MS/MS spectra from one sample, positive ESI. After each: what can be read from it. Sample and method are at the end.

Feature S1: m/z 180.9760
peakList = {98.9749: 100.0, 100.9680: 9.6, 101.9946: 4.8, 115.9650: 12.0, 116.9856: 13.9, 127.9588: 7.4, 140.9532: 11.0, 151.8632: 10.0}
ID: Likely inorganic or metal-containing ion. A better scan would help confirm this. Confidence 0.66. Elutes at 10.8 min.

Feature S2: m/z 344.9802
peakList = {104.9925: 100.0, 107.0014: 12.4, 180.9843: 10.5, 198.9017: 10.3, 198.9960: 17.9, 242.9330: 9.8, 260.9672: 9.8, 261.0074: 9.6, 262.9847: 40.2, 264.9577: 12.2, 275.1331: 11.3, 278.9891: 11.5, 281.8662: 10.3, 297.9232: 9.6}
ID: Formula: undetermined. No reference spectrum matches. Elutes at 10.7 min.

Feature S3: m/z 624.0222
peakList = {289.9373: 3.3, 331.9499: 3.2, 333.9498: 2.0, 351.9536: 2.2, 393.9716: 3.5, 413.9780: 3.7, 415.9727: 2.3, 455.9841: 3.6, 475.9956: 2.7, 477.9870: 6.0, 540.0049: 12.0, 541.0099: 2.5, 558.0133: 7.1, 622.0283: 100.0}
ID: Likely inorganic or metal-containing ion. A better scan would help confirm this. Confidence 0.73. Elutes at 11.0 min.

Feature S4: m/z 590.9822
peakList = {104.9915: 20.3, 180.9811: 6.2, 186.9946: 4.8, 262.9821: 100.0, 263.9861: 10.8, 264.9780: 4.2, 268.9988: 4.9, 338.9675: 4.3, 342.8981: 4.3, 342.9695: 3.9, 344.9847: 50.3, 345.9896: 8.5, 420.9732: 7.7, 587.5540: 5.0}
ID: Likely inorganic or metal-containing ion. A better scan would help confirm this. Confidence 0.68. Elutes at 10.7 min.

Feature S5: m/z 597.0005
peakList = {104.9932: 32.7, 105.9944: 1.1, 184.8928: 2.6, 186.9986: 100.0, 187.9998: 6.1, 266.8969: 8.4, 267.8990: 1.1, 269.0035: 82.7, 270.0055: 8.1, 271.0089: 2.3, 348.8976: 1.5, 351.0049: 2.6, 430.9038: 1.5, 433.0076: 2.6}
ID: Probably not a sample metabolite as such: salt cluster ion, C14H21O14Na8+. A better scan would help confirm this. Confidence 0.59. Elutes at 10.6 min.

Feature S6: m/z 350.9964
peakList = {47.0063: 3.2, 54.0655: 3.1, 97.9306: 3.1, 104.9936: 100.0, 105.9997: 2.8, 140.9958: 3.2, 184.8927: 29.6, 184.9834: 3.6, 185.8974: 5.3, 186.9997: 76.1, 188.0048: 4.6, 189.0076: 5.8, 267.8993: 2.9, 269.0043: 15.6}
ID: Probably not a sample metabolite as such: salt cluster ion, C8H12O8Na5+. A better scan would help confirm this. Confidence 0.81. Elutes at 10.5 min.

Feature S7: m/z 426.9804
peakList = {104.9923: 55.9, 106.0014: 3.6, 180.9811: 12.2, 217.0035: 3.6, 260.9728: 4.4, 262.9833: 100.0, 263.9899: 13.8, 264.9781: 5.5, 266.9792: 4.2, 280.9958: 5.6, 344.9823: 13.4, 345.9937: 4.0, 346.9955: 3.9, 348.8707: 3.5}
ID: Likely inorganic or metal-containing ion. Confidence 0.80. Elutes at 10.7 min.

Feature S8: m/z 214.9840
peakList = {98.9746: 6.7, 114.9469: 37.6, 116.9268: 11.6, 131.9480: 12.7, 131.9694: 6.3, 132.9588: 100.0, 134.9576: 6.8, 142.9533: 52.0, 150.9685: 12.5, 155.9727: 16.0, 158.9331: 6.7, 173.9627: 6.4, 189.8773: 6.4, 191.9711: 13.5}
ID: Likely inorganic or metal-containing ion. Confidence 0.80. Elutes at 11.0 min.

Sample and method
Mass spectrometer: impact
Study design: Marine sea surface water and sea spray aerosol samples were collected over a period of weeks in a mesocosm-type study (CAICE). Surface water was extracted on C18 or carbon (CARB) solid-phase filters and compared with aerosol samples by LC-MS.
Sample metadata: method: injection 20 uL; material: sea surface water; extract: C18 solid-phase filter
Study: CAICE CARB C18 Aerosol Headspace Samples Maxis Impact LCMS Runs
